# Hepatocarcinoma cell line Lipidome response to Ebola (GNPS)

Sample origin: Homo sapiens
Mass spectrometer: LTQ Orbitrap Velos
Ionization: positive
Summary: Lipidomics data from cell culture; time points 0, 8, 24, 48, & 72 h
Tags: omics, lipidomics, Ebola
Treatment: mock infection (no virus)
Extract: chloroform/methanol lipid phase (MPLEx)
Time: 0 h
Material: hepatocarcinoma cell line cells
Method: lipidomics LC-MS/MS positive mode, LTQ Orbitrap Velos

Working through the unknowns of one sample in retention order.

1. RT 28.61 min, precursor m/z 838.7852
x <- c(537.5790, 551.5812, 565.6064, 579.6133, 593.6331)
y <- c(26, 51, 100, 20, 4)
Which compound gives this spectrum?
Best ion formula, uncertain: C52H104NO6+. Much of the strong signal is not assigned to this ion.

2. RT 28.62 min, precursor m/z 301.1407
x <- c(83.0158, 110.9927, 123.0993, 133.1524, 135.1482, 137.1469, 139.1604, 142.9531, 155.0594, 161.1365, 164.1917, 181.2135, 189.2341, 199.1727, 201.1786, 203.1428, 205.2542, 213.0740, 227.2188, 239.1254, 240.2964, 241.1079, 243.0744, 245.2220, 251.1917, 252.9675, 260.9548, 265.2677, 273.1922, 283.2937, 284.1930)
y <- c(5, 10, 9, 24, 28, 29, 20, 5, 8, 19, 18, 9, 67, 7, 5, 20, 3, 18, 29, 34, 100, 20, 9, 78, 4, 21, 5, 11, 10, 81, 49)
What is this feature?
Ion formula C16H22NaO4+; adduct and structure open. This ion alone may not settle the call.

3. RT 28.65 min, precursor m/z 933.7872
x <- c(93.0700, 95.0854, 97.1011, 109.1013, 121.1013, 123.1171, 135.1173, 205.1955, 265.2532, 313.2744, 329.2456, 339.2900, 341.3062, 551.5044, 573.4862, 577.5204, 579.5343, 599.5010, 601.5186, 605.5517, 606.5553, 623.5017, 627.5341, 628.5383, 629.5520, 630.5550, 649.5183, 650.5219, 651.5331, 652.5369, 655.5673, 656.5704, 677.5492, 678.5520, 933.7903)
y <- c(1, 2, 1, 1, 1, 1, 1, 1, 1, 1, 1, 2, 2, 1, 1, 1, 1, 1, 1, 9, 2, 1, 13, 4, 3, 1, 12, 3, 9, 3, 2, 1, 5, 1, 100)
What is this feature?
Best ion formula, uncertain: C59H106NaO6+.

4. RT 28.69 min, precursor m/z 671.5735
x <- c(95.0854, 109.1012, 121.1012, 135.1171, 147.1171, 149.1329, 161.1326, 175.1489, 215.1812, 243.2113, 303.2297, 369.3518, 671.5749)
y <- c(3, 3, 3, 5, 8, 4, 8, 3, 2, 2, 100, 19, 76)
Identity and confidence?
A weak lead: CE 18:2, C45H76O2, [M+Na]+.

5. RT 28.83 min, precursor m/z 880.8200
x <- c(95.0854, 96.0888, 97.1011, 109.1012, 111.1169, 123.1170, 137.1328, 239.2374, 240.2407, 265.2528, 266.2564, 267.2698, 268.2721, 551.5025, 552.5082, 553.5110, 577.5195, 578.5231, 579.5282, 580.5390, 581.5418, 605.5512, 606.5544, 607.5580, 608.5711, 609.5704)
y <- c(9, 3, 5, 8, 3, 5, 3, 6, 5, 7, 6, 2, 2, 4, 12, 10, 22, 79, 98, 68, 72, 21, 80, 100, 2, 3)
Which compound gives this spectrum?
Best ion formula, uncertain: C55H108NO6+. The selected precursor is its M+2 isotope peak.

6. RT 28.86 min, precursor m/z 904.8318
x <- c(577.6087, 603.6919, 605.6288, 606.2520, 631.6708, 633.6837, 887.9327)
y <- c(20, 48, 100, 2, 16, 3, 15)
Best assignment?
Ion formula C57H110NO6+; adduct and structure open. A better scan would help confirm this.

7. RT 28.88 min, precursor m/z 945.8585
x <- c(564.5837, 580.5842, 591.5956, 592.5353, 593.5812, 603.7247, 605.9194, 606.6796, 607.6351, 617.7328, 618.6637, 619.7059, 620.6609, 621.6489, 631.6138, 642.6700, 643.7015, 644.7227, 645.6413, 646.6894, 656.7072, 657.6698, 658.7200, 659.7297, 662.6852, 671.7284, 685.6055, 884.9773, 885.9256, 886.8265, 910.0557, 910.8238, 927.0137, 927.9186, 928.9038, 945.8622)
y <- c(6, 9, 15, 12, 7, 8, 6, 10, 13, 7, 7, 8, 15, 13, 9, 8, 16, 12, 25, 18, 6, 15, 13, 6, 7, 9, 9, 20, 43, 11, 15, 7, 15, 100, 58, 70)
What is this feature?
Best ion formula, uncertain: C59H113N2O6+. This ion alone may not settle the call.

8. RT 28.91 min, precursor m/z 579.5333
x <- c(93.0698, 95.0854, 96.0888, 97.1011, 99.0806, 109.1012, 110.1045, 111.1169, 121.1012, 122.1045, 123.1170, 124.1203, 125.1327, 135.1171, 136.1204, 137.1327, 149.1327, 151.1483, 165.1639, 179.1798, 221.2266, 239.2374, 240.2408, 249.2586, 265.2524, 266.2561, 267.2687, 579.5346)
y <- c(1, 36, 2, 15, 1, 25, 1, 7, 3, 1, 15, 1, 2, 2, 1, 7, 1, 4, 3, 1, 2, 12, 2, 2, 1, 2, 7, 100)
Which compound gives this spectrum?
Best ion formula, uncertain: C37H71O4+.

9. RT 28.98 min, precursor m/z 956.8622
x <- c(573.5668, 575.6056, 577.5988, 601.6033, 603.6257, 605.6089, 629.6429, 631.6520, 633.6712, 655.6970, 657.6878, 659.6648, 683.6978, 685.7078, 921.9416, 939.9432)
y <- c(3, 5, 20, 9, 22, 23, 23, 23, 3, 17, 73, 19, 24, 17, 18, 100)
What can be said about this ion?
Best ion formula, uncertain: C61H114NO6+.

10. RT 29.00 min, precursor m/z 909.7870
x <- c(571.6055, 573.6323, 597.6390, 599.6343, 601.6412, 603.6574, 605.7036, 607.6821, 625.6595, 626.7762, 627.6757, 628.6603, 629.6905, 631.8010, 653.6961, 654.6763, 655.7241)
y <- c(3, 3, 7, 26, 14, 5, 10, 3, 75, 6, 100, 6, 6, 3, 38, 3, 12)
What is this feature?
Ion formula C57H106NaO6+; adduct and structure open. A better scan would help confirm this.

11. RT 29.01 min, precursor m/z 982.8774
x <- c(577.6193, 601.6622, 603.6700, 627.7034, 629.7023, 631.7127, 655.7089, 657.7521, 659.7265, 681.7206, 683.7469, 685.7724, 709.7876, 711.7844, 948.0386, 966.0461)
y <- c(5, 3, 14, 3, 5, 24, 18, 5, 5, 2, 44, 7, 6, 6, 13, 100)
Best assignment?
Best ion formula, uncertain: C63H116NO6+. Much of the strong signal is not assigned to this ion.

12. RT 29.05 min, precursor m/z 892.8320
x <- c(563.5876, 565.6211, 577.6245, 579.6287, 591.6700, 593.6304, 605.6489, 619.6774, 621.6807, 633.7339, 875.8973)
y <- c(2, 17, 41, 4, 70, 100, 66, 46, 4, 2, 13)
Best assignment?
Best ion formula, uncertain: C56H110NO6+.

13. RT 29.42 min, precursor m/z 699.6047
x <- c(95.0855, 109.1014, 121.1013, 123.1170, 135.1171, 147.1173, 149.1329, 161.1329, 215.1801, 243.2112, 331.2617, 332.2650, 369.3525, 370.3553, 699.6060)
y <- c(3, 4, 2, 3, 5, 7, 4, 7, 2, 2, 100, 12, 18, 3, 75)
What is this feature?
Fragment formulas: 369.3525 C27H45+, 331.2617 C20H36NaO2+, 161.1329 C12H17+, 147.1173 C11H15+. Likely the lipid CE 20:2 (C47H80O2, [M+Na]+).

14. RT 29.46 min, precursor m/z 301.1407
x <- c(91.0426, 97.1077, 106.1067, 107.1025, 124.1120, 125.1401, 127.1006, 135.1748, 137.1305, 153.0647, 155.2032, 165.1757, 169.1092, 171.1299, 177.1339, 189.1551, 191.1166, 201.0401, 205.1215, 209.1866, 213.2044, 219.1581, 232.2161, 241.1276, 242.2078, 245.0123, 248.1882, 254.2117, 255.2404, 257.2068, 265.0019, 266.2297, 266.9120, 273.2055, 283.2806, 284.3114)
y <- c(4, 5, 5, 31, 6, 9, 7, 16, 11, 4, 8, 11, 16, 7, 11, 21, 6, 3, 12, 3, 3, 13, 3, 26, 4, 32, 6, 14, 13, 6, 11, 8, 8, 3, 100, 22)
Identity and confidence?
Best ion formula, uncertain: C16H22NaO4+. A better scan would help confirm this.

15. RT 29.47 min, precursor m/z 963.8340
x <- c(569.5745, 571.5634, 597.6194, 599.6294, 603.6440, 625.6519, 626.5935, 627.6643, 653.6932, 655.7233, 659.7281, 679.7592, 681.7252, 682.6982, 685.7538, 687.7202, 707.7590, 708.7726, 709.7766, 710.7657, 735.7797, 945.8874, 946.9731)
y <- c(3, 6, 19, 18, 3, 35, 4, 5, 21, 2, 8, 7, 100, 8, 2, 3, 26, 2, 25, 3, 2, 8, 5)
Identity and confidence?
Best ion formula, uncertain: C61H112NaO6+.

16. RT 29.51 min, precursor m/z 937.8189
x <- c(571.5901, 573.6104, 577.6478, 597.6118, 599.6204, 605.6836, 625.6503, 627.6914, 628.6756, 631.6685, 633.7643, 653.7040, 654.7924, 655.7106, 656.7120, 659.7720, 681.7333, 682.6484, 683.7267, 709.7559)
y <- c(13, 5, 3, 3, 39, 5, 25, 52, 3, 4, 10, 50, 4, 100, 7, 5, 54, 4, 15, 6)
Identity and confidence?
Ion formula C59H110NaO6+; adduct and structure open. A better scan would help confirm this.
